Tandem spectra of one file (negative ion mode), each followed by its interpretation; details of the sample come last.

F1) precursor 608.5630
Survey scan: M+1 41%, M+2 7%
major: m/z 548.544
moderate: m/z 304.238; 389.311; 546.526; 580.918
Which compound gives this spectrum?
Ion formula C38H74NO4-; adduct and structure open. This scan alone may not settle the call. tR 6.2 min. CE 30.

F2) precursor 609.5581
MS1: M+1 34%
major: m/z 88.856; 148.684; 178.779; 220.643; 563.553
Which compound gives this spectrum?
Ion formula C37H73N2O4-; adduct and structure open. This scan alone may not settle the call. Much of the strong signal is not assigned to this ion. tR 6.3 min. CE 30.

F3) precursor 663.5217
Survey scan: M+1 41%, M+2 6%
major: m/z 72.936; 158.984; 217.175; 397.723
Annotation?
Likely inorganic or metal-containing ion. (p = 0.65). tR 6.3 min. CE 30.

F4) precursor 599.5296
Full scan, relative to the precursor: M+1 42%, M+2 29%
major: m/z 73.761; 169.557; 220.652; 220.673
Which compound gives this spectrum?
Ion formula C36H72ClN2O2-; adduct and structure open. This ion alone may not settle the call. Much of the strong signal is not assigned to this ion. tR 6.3 min. CE 30.

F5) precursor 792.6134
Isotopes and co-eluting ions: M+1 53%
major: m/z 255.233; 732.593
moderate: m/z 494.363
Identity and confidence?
A weak lead: PC O-34:0, C42H86NO7P, [M+HCOO]-. (p = 0.68). tR 6.4 min. CE 30.
Peaks:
  255.233: C16H31O2-

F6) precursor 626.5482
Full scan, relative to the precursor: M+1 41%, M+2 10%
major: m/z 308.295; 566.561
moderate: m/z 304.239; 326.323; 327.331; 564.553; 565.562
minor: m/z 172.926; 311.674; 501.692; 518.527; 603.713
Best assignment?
Likely inorganic or metal-containing ion. (p = 0.80). tR 6.4 min. CE 30.

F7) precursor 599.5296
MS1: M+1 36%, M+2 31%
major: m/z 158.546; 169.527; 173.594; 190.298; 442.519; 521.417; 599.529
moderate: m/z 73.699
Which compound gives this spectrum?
Ion formula C36H72ClN2O2-; adduct and structure open. This ion alone may not settle the call. Much of the strong signal is not assigned to this ion. tR 6.4 min. CE 30.

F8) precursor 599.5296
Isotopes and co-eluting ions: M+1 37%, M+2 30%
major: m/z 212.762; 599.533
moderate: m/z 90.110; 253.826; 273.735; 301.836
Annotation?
Likely inorganic or metal-containing ion. (p = 0.65). tR 6.4 min. CE 30.

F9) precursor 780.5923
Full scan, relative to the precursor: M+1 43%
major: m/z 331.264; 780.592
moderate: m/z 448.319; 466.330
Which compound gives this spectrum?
Probably PE O-40:4, C45H84NO7P, as [M-H]-. (p = 0.81). tR 6.4 min. CE 30.
Peaks:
  780.592: C45H83NO7P- (precursor)
  466.330: C23H49NO6P-
  448.319: C23H47NO5P-
  331.264: C22H35O2-

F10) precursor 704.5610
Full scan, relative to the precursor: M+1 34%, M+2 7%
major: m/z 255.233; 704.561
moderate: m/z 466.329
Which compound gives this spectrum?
Likely formula C39H80NO7P ([M-H]-, ion C39H79NO7P-). (p = 0.98). tR 6.5 min. CE 30.
Peaks:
  704.561: C39H79NO7P- (precursor)
  466.329: C23H49NO6P-
  255.233: C16H31O2-

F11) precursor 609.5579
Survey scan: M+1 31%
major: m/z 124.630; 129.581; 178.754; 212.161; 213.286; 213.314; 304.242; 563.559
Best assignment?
Best ion formula, uncertain: C37H73N2O4-. Much of the strong signal is not assigned to this ion. tR 6.6 min. CE 30.

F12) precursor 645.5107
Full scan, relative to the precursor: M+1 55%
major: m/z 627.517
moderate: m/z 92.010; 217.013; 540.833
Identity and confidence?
Likely inorganic or metal-containing ion. (p = 0.65). tR 6.6 min. CE 30.

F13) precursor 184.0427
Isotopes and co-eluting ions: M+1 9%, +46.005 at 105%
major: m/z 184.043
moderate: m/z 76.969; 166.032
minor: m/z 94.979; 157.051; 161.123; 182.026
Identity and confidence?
Neutral losses: H2O to 166.032. tR 6.6 min. CE 30.

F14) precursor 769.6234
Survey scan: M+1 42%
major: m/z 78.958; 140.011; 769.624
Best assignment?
Best ion formula, uncertain: C44H86N2O6P-. This scan alone may not settle the call. tR 6.6 min. CE 30.

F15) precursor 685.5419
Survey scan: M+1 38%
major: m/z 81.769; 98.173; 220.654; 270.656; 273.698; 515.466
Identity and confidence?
Best ion formula, uncertain: C43H73O6-. This ion alone may not settle the call. Much of the strong signal is not assigned to this ion. tR 6.6 min. CE 30.

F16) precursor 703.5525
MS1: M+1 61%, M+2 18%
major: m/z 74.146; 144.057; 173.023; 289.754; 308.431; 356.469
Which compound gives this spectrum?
Best ion formula, uncertain: C43H75O7-. This scan alone may not settle the call. Much of the strong signal is not assigned to this ion. tR 6.7 min. CE 30.

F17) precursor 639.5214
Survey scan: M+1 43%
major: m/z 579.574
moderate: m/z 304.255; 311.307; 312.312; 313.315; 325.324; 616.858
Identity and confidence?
Likely inorganic or metal-containing ion. This scan alone may not settle the call. (p = 0.78). tR 6.7 min. CE 30.

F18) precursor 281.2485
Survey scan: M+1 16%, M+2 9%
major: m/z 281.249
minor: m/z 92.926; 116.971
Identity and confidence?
Likely inorganic or metal-containing ion. This scan alone may not settle the call. (p = 0.78). tR 6.8 min. CE 30.

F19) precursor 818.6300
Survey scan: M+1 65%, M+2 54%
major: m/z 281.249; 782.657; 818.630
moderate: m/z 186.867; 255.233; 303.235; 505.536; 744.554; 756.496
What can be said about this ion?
Best ion formula, uncertain: C45H89NO9P-. This scan alone may not settle the call. tR 6.8 min. CE 30.

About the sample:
Species: Homo sapiens
Instrument: Thermo Q Exactive HF hybrid Orbitrap
Study design: Human iPSC-derived cardiomyocytes with HADHA mutation or knockout were compared with wild type after fatty acid supplementation. Untargeted lipidomics was used to study fatty acid oxidation defects and cardiolipin remodeling.
This injection: mass range: lowmz; genotype: wild type; treatment: fatty acid supplementation; material: iPSC-derived cardiomyocytes; method: reversed phase C18, negative mode; time: 12 days
Study: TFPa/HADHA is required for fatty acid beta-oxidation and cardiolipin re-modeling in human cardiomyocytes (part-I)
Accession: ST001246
